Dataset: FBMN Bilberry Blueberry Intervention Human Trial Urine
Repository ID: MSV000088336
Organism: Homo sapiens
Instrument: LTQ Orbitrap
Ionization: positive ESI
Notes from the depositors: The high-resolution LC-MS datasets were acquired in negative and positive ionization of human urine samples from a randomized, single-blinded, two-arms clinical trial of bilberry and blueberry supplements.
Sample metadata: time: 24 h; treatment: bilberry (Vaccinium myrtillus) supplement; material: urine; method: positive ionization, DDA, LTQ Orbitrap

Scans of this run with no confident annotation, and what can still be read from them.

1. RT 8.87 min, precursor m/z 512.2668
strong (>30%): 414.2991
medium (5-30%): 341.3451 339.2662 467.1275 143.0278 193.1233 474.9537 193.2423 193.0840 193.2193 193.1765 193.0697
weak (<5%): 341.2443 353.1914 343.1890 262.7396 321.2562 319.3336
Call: Ion C26H42NO7S+, likely [M+H]+ of C26H41NO7S; structure open. Likely class: Steroids and steroid derivatives. Confidence 0.77.
Peaks: 193.0697 C7H13O6+; 321.2562 C24H33+; 339.2662 C24H35O+; 343.1890 C21H27O4+; 353.1914 C23H29OS+; 414.2991 C26H40NO3+ loss of H2O4S

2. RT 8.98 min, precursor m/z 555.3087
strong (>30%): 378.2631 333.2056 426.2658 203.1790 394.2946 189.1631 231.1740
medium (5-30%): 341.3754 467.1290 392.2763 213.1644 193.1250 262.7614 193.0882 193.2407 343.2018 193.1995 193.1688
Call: Neutral losses: C5H7NO3 to 426.2658. Tentative formulas, best first: C28H47N2O7S+, score 0.12. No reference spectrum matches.

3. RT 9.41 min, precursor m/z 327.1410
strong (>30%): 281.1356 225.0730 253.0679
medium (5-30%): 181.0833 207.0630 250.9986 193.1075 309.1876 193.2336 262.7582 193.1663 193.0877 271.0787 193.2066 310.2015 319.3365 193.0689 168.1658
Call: Ion C14H24NaO7+, likely [M+Na]+ of C14H24O7; structure open. This ion alone may not settle the call. Confidence 0.88.
Peaks: 181.0833 C8H14NaO3+; 193.1075 C8H17O5+; 207.0630 C9H12NaO4+; 225.0730 C9H14NaO5+; 253.0679 C10H14NaO6+ loss of C4H10O; 271.0787 C10H16NaO7+ loss of C4H8; 281.1356 C13H22NaO5+ loss of CH2O2

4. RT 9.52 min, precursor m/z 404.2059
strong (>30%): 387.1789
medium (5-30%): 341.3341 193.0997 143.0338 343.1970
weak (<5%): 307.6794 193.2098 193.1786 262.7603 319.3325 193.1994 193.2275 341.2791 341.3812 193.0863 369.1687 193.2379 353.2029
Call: Ion C22H30NO6+, likely [M+NH4]+ of C22H26O6; structure open. Confidence 0.81.
Possible structures for C22H26O6 [M+NH4]+ (probability): Schisanhenol B, COc1cc2c(c(O)c1OC)-c1c(cc3c(c1OC)OCO3)CC(C)C(C)C2 13%; (+)Gomisin-M2, COc1cc2c(c(OC)c1OC)-c1c(cc3c(c1O)OCO3)CC(C)C(C)C2 7%; none of these 80%
Peaks: 143.0338 C6H7O4+; 387.1789 C22H27O6+ loss of NH3
